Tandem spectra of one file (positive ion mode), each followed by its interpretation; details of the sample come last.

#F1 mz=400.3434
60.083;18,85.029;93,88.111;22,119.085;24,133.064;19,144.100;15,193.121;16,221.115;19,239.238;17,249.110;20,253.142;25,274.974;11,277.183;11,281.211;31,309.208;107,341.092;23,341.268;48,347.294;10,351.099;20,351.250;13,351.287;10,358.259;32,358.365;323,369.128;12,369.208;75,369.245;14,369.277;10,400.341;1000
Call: The ion is C23H46NO4+. Retention time: 1.4 min.

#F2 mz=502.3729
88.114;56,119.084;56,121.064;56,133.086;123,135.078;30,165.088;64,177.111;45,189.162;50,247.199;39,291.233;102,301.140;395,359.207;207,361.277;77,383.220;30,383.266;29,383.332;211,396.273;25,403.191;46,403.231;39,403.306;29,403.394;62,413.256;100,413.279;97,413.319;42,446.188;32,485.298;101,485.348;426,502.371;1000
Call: Best ion formula, uncertain: C27H52NO7+. A better scan would help confirm this. Retention time: 1.4 min.

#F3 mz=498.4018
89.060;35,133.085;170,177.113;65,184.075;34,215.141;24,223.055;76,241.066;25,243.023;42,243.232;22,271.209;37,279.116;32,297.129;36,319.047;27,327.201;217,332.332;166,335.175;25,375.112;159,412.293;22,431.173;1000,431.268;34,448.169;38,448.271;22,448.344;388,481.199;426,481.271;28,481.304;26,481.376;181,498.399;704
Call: Best ion formula, uncertain: C25H56NO8+. This spectrum alone may not be enough to confirm it. Much of the strong signal is not assigned to this ion. Retention time: 1.3 min.

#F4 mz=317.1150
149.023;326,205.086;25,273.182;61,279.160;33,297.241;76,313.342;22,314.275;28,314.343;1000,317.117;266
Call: The ion is C16H22KO4+. This ion alone may not settle the call. Much of the strong signal is not assigned to this ion. Retention time: 1.5 min.

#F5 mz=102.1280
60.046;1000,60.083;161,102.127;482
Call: Best ion formula, uncertain: C6H16N+. Much of the strong signal is not assigned to this ion. Retention time: 1.4 min.

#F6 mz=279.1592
121.029;71 "C7H5O2+",149.023;1000 "C8H5O3+",205.086;169 "C12H13O3+ loss of C4H10O",279.159;109 "precursor"
Call: Tentatively Dibutyl phthalate, CCCCOC(=O)c1ccccc1C(=O)OCCCC or a related isomer (C16H22O4, [M+H]+). Likely class: Benzene and substituted derivatives. Retention time: 1.5 min.
Ranked candidates for C16H22O4 [M+H]+: 41% Dibutyl phthalate, CCCCOC(=O)c1ccccc1C(=O)OCCCC; 10% Octyl hydrogen phthalate, CCCCCCCCOC(=O)c1ccccc1C(=O)O; 8% Butyl isobutyl phthalate, CCCCOC(=O)c1ccccc1C(=O)OCC(C)C; 41% not listed

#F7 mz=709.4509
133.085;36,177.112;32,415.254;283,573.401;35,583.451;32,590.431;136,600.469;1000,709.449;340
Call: Best ion formula, uncertain: C34H70KO12+. This ion alone may not settle the call. Retention time: 1.4 min.

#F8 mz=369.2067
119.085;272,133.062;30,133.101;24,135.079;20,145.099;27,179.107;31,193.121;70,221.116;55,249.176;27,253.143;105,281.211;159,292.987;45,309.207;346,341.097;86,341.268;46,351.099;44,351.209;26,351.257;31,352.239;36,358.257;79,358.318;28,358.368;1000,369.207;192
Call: Best ion formula, uncertain: C23H29O4+. A better scan would help confirm this. Retention time: 1.4 min.

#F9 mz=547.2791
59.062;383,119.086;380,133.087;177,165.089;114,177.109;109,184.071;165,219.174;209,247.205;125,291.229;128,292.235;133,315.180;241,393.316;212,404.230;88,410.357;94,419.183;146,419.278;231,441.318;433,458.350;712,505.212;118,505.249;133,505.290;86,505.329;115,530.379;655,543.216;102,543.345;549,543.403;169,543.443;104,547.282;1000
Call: Small ions: 133.087 C6H13O3+, 119.086 C9H11+. Possible markers: 133.087 (polyethylene glycol unit). Retention time: 1.5 min.

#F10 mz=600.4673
89.061;25 "C4H9O2+",133.086;89 "C6H13O3+",177.111;55 "C8H17O4+",221.137;18 "C10H21O5+",247.206;8,265.164;7,283.176;8,291.231;19 "C19H31O2+",327.203;10,371.231;17,389.270;8,413.201;7,415.254;286 "C18H39O10+",447.260;13,485.350;11,502.373;11 "C27H52NO7+ loss of C3H14O3",518.319;7,547.267;57,564.190;13,564.296;22,573.402;73,583.442;42 "C30H63O10+ loss of NH3",590.429;274,598.547;8,600.469;1000 "precursor"
Call: Tentatively Polidocanol, CCCCCCCCCCCCOCCOCCOCCOCCOCCOCCOCCOCCOCCO or a related isomer (C30H62O10, [M+NH4]+). Likely class: Organooxygen compounds. Retention time: 1.4 min.
Ranked candidates for C30H62O10 [M+NH4]+: 51% Polidocanol, CCCCCCCCCCCCOCCOCCOCCOCCOCCOCCOCCOCCOCCO; 49% not listed

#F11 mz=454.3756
133.084;44,281.211;24,283.174;89 "C12H27O7+",309.205;45,341.268;68 "C20H37O4+",358.369;158 "C22H48NO2+ loss of CH4O5",369.200;33,400.342;1000 "C23H46NO4+ loss of 3 H2O",437.348;100 "C23H49O7+ loss of NH3",454.372;201 "precursor"
Call: Best ion formula, uncertain: C23H52NO7+. Retention time: 1.4 min.

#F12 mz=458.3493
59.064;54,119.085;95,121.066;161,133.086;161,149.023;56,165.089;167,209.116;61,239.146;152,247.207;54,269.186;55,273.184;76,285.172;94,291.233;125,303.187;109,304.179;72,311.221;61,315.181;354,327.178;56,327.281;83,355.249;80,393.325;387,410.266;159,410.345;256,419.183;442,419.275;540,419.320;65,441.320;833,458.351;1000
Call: Mass differences fit NH3 to 441.320, CH4S to 410.345. Small ions: 133.086 C6H13O3+, 121.066 C8H9O+, 119.085 C9H11+. Possible markers: 133.086 (polyethylene glycol unit). Retention time: 1.5 min.

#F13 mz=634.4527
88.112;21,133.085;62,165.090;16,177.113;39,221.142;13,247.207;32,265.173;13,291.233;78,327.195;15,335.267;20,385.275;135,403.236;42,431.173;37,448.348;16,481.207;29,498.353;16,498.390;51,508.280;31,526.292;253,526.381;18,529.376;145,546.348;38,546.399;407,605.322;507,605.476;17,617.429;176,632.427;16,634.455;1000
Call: Best ion formula, uncertain: C33H64NO10+. Retention time: 1.3 min.

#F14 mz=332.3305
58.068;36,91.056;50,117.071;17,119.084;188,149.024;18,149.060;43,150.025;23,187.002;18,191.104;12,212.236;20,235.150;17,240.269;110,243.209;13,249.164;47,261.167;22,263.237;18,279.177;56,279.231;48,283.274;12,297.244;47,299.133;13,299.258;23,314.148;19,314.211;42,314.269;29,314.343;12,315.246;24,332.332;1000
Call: Best ion formula, uncertain: C23H42N+. A better scan would help confirm this. Retention time: 1.3 min.

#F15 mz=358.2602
133.066;73 "C9H9O+",133.099;85,137.056;40,145.102;130 "C11H13+",147.115;46,151.111;50 "C10H15O+",165.054;81 "C9H9O3+",175.112;45 "C12H15O+",179.105;71,193.122;163 "C12H17O2+",221.116;161,225.145;58,227.197;55,249.187;59,253.141;291,274.972;73,281.210;430 "C17H29O3+ loss of C2H7NO2",292.984;88,309.204;1000 "C18H29O4+ loss of CH7NO",309.241;79,333.271;62,341.095;232,341.276;107,351.100;226,351.221;90,351.250;112,351.280;68,358.257;202 "precursor"
Call: Best ion formula, uncertain: C19H36NO5+. Retention time: 1.4 min.

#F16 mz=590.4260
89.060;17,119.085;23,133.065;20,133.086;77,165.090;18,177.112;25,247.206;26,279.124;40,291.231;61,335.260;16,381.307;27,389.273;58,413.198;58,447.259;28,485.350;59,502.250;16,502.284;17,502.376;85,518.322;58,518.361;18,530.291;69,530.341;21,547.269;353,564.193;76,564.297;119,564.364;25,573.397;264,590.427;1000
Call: Best ion formula, uncertain: C31H60NO9+. A better scan would help confirm this. Retention time: 1.4 min.

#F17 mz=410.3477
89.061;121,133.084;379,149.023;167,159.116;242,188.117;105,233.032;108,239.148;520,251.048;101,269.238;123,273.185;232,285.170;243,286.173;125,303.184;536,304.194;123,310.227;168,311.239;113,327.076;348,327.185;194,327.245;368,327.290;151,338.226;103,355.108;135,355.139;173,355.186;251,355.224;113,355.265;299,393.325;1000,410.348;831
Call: The ion is C21H48NO6+. A better scan would help confirm this. Much of the strong signal is not assigned to this ion. Retention time: 1.5 min.

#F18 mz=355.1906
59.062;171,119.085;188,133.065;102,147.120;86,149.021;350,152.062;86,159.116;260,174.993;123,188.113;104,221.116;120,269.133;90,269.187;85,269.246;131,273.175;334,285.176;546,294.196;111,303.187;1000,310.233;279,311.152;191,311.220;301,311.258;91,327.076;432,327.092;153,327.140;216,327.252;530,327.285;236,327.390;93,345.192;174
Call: Small ions: 159.116 C12H15+, 119.085 C9H11+. Retention time: 1.5 min.

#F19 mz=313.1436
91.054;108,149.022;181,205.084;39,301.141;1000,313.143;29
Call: Best ion formula, uncertain: C19H21O4+. A better scan would help confirm this. Retention time: 1.4 min.

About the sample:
Sample origin: Mus musculus
Sample: material: retinal tissue; genotype: ABCA1/ABCG1 double knockout, RPE specific (Tyrosinase Cre); method: QTOF positive mode; sex: female; time: 1 year old
Data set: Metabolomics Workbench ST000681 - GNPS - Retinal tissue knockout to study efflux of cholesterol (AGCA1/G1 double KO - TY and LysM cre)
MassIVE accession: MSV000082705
